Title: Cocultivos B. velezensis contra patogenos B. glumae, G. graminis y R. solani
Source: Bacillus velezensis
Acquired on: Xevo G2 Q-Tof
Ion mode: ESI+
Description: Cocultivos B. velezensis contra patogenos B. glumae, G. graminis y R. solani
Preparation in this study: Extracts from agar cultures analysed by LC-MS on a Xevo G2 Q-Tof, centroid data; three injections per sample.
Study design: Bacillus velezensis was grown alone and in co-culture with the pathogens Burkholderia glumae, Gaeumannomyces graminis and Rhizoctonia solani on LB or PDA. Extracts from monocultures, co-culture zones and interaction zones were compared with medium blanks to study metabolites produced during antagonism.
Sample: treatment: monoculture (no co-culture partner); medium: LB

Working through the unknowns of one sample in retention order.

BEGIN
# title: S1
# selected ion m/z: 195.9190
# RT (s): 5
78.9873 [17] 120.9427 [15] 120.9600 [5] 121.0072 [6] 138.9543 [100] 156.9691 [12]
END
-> Likely inorganic or metal-containing ion. Confidence 0.80.

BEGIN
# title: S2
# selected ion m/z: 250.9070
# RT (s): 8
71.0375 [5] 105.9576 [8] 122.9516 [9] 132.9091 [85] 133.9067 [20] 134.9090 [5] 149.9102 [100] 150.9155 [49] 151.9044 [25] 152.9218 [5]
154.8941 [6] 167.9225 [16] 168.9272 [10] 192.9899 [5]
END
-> Likely inorganic or metal-containing ion. Confidence 0.80.

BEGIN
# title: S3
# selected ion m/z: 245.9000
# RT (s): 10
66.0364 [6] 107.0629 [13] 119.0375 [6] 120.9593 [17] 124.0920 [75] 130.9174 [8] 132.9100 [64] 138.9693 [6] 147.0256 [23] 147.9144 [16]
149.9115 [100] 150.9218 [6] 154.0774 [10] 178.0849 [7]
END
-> Likely inorganic or metal-containing ion. Confidence 0.80.

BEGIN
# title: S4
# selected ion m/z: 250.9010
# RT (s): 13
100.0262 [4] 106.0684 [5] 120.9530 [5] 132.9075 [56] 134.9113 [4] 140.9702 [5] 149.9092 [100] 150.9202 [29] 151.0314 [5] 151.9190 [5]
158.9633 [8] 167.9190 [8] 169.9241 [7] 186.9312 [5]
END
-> Likely inorganic or metal-containing ion. Confidence 0.80.

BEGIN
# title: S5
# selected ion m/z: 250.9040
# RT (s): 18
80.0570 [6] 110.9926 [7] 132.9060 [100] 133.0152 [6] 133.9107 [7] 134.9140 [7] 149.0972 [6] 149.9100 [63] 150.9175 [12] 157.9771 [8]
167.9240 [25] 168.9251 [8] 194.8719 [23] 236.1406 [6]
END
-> Likely inorganic or metal-containing ion. Confidence 0.80.

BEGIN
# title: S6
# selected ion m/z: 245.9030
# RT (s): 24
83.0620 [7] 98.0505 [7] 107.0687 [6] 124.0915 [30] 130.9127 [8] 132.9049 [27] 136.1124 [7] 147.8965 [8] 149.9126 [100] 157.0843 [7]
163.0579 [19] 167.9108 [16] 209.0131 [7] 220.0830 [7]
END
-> Likely inorganic or metal-containing ion. Confidence 0.80.

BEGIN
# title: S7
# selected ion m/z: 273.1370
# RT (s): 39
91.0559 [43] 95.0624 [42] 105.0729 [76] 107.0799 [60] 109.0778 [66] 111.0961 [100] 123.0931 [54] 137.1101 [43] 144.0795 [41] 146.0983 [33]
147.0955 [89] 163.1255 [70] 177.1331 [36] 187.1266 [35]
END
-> Fragments with one fitting formula: 123.0931 C7H11N2+.

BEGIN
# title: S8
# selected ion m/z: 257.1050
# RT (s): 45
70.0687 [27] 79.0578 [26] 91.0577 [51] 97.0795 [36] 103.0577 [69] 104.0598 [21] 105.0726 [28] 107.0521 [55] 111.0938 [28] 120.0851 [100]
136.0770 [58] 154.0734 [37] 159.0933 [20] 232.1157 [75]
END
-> Fragments with one fitting formula: 159.0933 C10H11N2+, 136.0770 C8H10NO+.

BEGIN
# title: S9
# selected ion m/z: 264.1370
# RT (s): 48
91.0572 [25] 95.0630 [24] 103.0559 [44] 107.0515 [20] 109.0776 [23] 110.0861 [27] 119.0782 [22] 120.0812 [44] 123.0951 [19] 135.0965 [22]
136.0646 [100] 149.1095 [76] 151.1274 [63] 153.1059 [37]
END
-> Fragments with one fitting formula: 120.0812 C8H10N+.

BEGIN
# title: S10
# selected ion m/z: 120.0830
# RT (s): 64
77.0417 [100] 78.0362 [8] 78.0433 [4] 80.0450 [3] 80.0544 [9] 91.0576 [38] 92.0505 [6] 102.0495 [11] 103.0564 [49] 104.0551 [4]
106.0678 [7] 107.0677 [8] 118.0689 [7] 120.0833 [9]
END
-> Precursor loses NH3 to 103.0564. Fragments with one fitting formula: 92.0505 C6H6N+.

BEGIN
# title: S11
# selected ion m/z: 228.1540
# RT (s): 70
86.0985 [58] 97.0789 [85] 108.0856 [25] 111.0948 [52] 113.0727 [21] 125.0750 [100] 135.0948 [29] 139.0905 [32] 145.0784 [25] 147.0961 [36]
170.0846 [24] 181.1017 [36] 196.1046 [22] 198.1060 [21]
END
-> No confident match or formula.

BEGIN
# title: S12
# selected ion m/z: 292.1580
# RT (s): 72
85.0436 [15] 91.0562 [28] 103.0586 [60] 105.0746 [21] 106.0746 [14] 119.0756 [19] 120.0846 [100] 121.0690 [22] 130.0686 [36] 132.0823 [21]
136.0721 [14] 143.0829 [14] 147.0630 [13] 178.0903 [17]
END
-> Fragments with one fitting formula: 132.0823 C9H10N+.

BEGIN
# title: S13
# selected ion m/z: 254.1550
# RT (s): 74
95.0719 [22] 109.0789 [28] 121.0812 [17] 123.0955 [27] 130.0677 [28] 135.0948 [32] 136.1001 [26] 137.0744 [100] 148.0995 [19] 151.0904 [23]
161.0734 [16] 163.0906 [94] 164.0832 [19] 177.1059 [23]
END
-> Precursor loses C3H9NO2 to 163.0906.

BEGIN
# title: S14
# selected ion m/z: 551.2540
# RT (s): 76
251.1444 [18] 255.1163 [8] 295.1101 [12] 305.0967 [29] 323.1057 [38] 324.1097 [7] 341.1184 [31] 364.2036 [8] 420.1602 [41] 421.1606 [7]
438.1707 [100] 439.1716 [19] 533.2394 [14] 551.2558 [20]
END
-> Ion C27H36N4NaO7+, likely [M+Na]+ of C27H36N4O7; structure open. Confidence 0.82.
Peak formulas, by exact mass: m/z 251.1444 C18H19O+; m/z 323.1057 C18H15N2O4+; m/z 341.1184 C21H18NaO3+; m/z 533.2394 C27H34N4NaO6+ loss of H2O; m/z 551.2558 C27H36N4NaO7+ precursor

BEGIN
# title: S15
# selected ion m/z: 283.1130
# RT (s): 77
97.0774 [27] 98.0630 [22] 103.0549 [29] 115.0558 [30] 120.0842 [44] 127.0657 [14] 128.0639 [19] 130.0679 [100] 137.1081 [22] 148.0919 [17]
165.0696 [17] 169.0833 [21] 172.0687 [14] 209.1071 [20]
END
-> Fragments with one fitting formula: 137.1081 C8H13N2+, 103.0549 C8H7+, 97.0774 C5H9N2+.

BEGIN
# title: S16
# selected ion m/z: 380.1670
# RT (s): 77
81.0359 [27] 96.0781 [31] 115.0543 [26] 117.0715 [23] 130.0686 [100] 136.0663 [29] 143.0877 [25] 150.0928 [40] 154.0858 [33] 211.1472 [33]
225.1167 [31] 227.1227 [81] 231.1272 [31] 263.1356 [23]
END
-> Fragments with one fitting formula: 150.0928 C9H12NO+, 115.0543 C9H7+.

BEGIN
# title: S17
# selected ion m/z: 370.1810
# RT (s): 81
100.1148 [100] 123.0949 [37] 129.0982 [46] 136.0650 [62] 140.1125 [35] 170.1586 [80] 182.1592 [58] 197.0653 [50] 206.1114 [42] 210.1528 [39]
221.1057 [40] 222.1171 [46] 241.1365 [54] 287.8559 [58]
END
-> Precursor loses C5H7NO3 to 241.1365.

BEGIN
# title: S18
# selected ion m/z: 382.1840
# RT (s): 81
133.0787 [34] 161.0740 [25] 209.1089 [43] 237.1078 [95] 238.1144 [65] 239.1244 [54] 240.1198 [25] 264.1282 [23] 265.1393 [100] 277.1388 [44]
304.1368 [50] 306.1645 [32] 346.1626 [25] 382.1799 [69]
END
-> Precursor loses 2 H2O to 346.1626, C6H6 to 304.1368.

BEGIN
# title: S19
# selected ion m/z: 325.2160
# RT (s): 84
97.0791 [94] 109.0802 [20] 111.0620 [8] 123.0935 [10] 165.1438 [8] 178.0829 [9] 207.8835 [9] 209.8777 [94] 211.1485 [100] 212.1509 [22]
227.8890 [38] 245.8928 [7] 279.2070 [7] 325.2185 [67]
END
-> No annotation.

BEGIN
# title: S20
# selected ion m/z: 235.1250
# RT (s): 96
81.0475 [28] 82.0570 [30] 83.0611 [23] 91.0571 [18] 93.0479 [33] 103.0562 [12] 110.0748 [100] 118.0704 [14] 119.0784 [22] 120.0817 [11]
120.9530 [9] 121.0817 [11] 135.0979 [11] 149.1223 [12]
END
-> Fragments with one fitting formula: 83.0611 C4H7N2+.

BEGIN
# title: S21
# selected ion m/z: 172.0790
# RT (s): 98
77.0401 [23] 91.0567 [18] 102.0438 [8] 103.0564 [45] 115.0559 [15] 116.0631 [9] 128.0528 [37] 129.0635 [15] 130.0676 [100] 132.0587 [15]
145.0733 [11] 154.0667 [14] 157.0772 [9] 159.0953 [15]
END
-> Precursor loses C2H2O to 130.0676. Fragments with one fitting formula: 154.0667 C11H8N+.

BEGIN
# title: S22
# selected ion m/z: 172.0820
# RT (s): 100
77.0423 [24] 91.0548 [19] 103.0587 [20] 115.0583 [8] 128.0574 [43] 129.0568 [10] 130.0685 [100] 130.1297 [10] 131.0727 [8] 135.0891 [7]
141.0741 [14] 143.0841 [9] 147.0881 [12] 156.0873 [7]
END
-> Unknown.

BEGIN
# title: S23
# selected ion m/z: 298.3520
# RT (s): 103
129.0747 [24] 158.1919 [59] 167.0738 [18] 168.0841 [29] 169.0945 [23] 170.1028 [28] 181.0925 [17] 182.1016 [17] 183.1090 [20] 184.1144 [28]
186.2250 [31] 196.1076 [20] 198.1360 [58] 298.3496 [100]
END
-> Not annotated.

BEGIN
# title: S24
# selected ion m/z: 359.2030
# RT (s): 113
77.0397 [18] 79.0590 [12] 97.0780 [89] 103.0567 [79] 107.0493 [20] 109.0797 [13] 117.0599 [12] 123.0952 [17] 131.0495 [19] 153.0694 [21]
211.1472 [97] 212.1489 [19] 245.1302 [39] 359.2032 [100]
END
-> Fragments with one fitting formula: 77.0397 C6H5+.

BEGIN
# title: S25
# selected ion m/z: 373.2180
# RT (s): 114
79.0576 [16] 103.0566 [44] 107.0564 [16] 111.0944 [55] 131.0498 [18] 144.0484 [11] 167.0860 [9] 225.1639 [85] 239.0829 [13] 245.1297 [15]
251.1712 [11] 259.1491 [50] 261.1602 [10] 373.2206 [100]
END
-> No annotation.

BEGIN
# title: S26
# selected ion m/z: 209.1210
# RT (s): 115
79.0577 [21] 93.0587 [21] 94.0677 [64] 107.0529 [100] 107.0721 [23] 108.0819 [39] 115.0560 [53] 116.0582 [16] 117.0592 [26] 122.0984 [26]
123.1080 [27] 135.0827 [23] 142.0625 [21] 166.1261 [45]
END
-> No annotation.

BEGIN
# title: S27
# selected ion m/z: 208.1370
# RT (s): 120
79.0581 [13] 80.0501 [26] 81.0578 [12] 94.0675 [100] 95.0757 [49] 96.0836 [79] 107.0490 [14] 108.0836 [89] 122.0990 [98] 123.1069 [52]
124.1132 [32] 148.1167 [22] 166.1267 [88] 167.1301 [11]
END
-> Precursor loses C2H2O to 166.1267.

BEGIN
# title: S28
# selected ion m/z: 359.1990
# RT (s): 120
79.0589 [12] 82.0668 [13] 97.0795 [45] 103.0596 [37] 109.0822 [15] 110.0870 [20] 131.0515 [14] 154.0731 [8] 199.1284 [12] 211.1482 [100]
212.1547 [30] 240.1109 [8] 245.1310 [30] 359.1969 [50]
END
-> Best ion formula, uncertain: C20H27N2O4+.

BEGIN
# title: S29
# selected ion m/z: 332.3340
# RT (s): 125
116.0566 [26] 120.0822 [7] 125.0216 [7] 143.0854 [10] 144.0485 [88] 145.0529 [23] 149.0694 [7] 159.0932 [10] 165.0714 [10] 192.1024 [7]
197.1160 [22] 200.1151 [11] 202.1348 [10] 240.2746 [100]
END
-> Best ion formula, uncertain: C23H42N+. Some main peaks are unassigned, so the spectrum may be mixed.
